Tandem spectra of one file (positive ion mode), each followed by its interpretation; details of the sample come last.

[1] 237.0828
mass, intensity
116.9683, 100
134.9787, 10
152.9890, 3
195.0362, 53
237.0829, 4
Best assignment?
Likely calcium adduct ion: CaC8H21O3S+. Eluted at 183 s.

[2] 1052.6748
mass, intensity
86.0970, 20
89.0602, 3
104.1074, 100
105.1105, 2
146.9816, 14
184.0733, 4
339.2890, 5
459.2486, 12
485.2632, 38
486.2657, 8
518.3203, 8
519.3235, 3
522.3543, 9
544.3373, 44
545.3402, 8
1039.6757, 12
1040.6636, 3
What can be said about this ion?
Small ions: 104.1074 C5H14NO+, 86.0970 C5H12N+. Formula: undetermined. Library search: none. Eluted at 246 s.

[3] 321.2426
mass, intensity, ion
55.0550, 1, 
69.0706, 2, C5H9+
71.0861, 2, 
81.0706, 2, C6H9+
83.0859, 1, 
92.0182, 2, 
92.0241, 2, 
93.0703, 1, 
95.0860, 5, C7H11+
105.0705, 1, 
107.0856, 2, 
109.0651, 5, C7H9O+
109.1016, 2, 
119.0858, 1, 
123.0807, 14, C8H11O+
133.1010, 1, 
135.0809, 1, 
135.1169, 1, 
147.1166, 1, 
149.0233, 2, 
179.1429, 54, C12H19O+
193.1590, 1, 
265.1791, 6, 
303.2318, 4, 
321.2423, 100, precursor
What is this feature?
Tentatively the lipid FA 20:4;O (C20H32O3, [M+H]+). Eluted at 255 s.

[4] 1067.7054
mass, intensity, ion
86.0970, 19, C5H12N+
104.1074, 27, C5H14NO+
125.0000, 9, C2H6O4P+
184.0733, 100, C5H15NO4P+
459.2474, 3, 
496.3395, 12, 
572.3699, 10, 
1067.7037, 28, precursor
What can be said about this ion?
Tentatively the lipid LPC 19:2 (C27H52NO7P, [2M+H]+). This ion alone may not settle the call. Eluted at 224 s.

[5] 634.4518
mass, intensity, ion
57.0707, 10, C4H9+
59.0499, 9, C3H7O+
71.0863, 38, C5H11+
85.1018, 15, C6H13+
86.0970, 3, 
87.0448, 14, C4H7O2+
89.0602, 100, C4H9O2+
91.0549, 3, 
92.0235, 4, 
93.0706, 2, 
103.0757, 2, 
104.1073, 19, 
121.0650, 23, C8H9O+
131.0701, 3, 
133.0860, 48, C6H13O3+
135.0807, 6, C9H11O+
146.9817, 2, 
147.0805, 11, C10H11O+
147.1005, 3, 
149.0963, 2, 
163.1112, 3, 
165.0910, 7, C10H13O2+
175.0971, 3, 
177.1124, 11, C8H17O4+
184.0732, 3, 
247.2060, 22, C17H27O+
291.2317, 18, 
335.2575, 7, 
491.2831, 8, 
507.2495, 10, 
566.3226, 16, 
567.3225, 2, 
617.4263, 32, C33H61O10+
618.4293, 8, 
634.4521, 56, precursor
Best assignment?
Tentatively Nonoxynol-9, CCCCCCCCCc1ccc(OCCOCCOCCOCCOCCOCCOCCOCCOCCO)cc1 (C33H60O10, [M+NH4]+). Eluted at 190 s.
Structure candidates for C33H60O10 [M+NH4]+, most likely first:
  0.52 Nonoxynol-9, CCCCCCCCCc1ccc(OCCOCCOCCOCCOCCOCCOCCOCCOCCO)cc1
  0.08 CCCCCCC(C)(C)c1ccc(OCCOCCOCCOCCOCCOCCOCCOCCOCCO)cc1
  0.06 CCC(C)CC(C)(CC)c1ccc(OCCOCCOCCOCCOCCOCCOCCOCCOCCO)cc1
  0.06 CCC(C)CCC(CC)c1ccc(OCCOCCOCCOCCOCCOCCOCCOCCOCCO)cc1
  0.28 none of these

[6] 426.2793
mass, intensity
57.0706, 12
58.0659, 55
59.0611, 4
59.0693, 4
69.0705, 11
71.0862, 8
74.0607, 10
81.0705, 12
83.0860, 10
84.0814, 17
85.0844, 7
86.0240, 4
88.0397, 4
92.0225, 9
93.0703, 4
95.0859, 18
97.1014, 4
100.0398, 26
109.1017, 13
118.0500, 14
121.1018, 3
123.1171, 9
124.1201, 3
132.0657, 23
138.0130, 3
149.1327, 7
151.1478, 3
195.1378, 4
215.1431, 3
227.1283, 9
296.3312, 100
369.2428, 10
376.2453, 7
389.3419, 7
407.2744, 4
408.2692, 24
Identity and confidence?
Losses from the precursor: H2O to 408.2692. Small ions: 149.1327 C11H17+, 132.0657 C5H10NO3+, 123.1171 C9H15+, 118.0500 C4H8NO3+, 109.1017 C8H13+, 100.0398 C4H6NO2+, 95.0859 C7H11+, 84.0814 C5H10N+, 83.0860 C6H11+, 81.0705 C6H9+, 74.0607 C3H8NO+, 71.0862 C5H11+, 69.0705 C5H9+. Formula: undetermined. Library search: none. Eluted at 327 s.

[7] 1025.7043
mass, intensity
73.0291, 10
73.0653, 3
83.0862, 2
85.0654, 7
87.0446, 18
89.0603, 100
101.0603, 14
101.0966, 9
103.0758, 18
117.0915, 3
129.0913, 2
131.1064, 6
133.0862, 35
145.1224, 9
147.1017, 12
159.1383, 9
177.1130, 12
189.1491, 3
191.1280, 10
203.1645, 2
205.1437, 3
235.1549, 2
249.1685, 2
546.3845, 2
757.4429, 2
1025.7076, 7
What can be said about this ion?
Small ions: 159.1383 C9H19O2+, 147.1017 C7H15O3+, 145.1224 C8H17O2+, 133.0862 C6H13O3+, 103.0758 C5H11O2+, 101.0966 C6H13O+, 101.0603 C5H9O2+, 89.0603 C4H9O2+, 87.0446 C4H7O2+, 85.0654 C5H9O+, 73.0291 C3H5O2+. Formula: undetermined. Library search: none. Eluted at 141 s.

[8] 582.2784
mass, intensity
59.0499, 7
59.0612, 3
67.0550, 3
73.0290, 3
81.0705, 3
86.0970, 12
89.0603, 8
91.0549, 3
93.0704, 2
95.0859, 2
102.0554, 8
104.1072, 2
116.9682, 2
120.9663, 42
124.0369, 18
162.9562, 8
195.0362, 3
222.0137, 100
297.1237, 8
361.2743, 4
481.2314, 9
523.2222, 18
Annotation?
Small ions: 102.0554 C4H8NO2+, 89.0603 C4H9O2+, 86.0970 C5H12N+. Formula: undetermined. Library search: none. Eluted at 168 s.

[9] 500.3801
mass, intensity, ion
57.0707, 18, C4H9+
59.0500, 100, C3H7O+
71.0863, 3, 
86.0969, 2, 
87.0445, 7, C4H7O2+
87.0811, 3, 
89.0603, 39, C4H9O2+
92.0210, 8, 
101.0601, 9, C5H9O2+
101.0966, 4, 
103.0758, 15, C5H11O2+
115.1120, 15, C7H15O+
117.0912, 4, 
119.0858, 6, C9H11+
133.0863, 15, C6H13O3+
147.1015, 6, C7H15O3+
159.1383, 11, C9H19O2+
173.1535, 14, C10H21O2+
177.1123, 4, 
217.1800, 3, 
483.3517, 7, 
500.3839, 13, precursor
Best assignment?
[M+NH4]+ of C24H50O9; a weak lead is CCCCOCCOCCOCCOCCOCCOCCOCCOCCOCCCC or something close to it. Likely class: Organooxygen compounds. Eluted at 135 s.
Structure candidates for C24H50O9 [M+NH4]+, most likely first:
  0.27 CCCCOCCOCCOCCOCCOCCOCCOCCOCCOCCCC
  0.03 CCCCOCCOCCOCC(C)OCC(C)OCC(C)OCC(C)OCCOCCO (in silico)
  0.70 none of these

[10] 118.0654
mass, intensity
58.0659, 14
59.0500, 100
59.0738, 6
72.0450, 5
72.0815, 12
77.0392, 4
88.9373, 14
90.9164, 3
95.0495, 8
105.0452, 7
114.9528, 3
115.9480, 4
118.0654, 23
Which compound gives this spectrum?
Tentative composition C8H8N+. The call may need more than this one scan. Eluted at 299 s.

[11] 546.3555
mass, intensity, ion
60.0816, 7, C3H10N+
86.0970, 31, C5H12N+
104.1074, 67, C5H14NO+
105.1106, 2, 
116.9680, 3, 
125.0000, 12, C2H6O4P+
146.9818, 9, 
184.0733, 100, C5H15NO4P+
185.0774, 3, 
195.0359, 5, 
486.2644, 2, 
528.3461, 5, C28H51NO6P+
546.3547, 42, precursor
What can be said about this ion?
Likely the lipid LPC 20:3 (C28H52NO7P, [M+H]+). Eluted at 225 s.

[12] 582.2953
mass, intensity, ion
59.0500, 6, C3H7O+
71.0736, 3, 
73.0291, 4, C3H5O2+
86.0970, 54, C5H12N+
89.0601, 9, 
92.0191, 5, 
92.0243, 4, 
102.0551, 6, C4H8NO2+
104.1074, 77, C5H14NO+
162.9554, 18, C2H5KO4P+
198.0891, 12, 
210.2549, 2, 
297.1237, 10, 
297.1656, 4, C23H21+
343.1683, 5, 
523.2232, 51, C25H41KO7P+
582.2962, 100, precursor
What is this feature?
Tentative composition C28H50KNO7P+. This scan alone may not settle the call. Eluted at 179 s.

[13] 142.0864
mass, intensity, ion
55.0550, 3, 
56.0502, 4, 
57.0706, 3, 
58.0660, 36, C3H8N+
60.0452, 2, 
67.0550, 8, C5H7+
69.0707, 7, C5H9+
70.0657, 5, C4H8N+
71.0496, 2, 
71.0611, 7, 
72.0451, 6, C3H6NO+
81.0703, 4, 
82.0657, 4, 
83.0498, 4, C5H7O+
83.0736, 15, 
83.0862, 6, C6H11+
84.0814, 98, C5H10N+
85.0655, 8, C5H9O+
85.0847, 3, 
95.0860, 6, 
96.0813, 22, C6H10N+
97.0651, 4, 
98.0969, 39, C6H12N+
99.0809, 11, C6H11O+
123.0807, 4, 
142.0863, 100, precursor
What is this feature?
Tentative composition C7H12NO2+. Eluted at 115 s.

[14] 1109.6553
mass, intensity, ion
79.0549, 4, 
81.0706, 6, C6H9+
86.0970, 44, C5H12N+
87.0449, 3, 
89.0603, 12, 
91.0548, 7, C7H7+
93.0705, 5, C7H9+
95.0859, 6, C7H11+
103.0759, 4, C5H11O2+
104.1074, 74, C5H14NO+
105.0704, 5, C8H9+
107.0863, 3, 
119.0858, 5, C9H11+
121.1019, 3, 
129.0551, 4, 
133.0864, 4, 
133.1018, 4, 
146.9817, 98, C2H5NaO4P+
198.0897, 3, 
337.2770, 3, 
361.2742, 11, C23H37O3+
383.2552, 21, C20H35N2O5+
483.2467, 7, 
507.2482, 73, 
508.2525, 8, 
531.2482, 14, 
542.3217, 10, 
566.3217, 100, 
567.3232, 10, 
590.3226, 15, 
1109.6539, 90, precursor
Best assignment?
Tentative composition C56H100N2NaO14P2+. Likely class: Glycerophospholipids. Eluted at 180 s.

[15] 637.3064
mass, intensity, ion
57.0707, 8, C4H9+
59.0613, 1, 
67.9535, 1, 
68.9949, 1, 
83.0498, 15, C5H7O+
86.9767, 1, 
91.0548, 1, C7H7+
116.9684, 1, 
119.0856, 1, 
147.1169, 12, C11H15+
151.0160, 3, C4H8O4P+
159.0806, 1, C11H11O+
181.0258, 1, 
195.0365, 3, 
213.0676, 2, C10H14O3P+
215.1434, 1, C15H19O+
227.0465, 3, 
231.0790, 1, 
239.0469, 4, C11H12O4P+
271.2062, 1, C19H27O+
287.1442, 1, 
337.0253, 1, C11H15O8P2+
369.1840, 1, C19H30O5P+
393.0874, 4, C15H23O8P2+
428.9576, 1, 
449.1488, 23, 
450.1533, 1, 
463.9014, 1, 
525.1833, 4, C25H35O8P2+
581.2429, 17, C29H43O8P2+
637.3051, 100, precursor
Annotation?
Likely formula C33H50O8P2 ([M+H]+, ion C33H51O8P2+). Eluted at 318 s.
Structure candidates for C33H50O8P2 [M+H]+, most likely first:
  0.43 CC(C)(C)c1ccc(OP2(=O)OCC3(CO2)COP(=O)(Oc2ccc(C(C)(C)C)cc2C(C)(C)C)OC3)c(C(C)(C)C)c1
  0.57 none of these

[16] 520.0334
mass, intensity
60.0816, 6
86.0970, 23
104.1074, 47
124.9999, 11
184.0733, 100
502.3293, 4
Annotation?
Small ions: 104.1074 C5H14NO+, 86.0970 C5H12N+. Candidate ion formulas, none certain: C19H15NNaO15+ (score 0.35, explains 82%); C14H19NO18P+ (score 0.27, explains 82%). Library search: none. Eluted at 192 s.

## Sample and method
Sample origin: Homo sapiens
Mass spectrometer: Q-Exactive MS
Study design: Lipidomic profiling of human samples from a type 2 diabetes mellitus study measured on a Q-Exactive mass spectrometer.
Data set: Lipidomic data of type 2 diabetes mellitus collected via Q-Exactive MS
Keywords: metabolomics
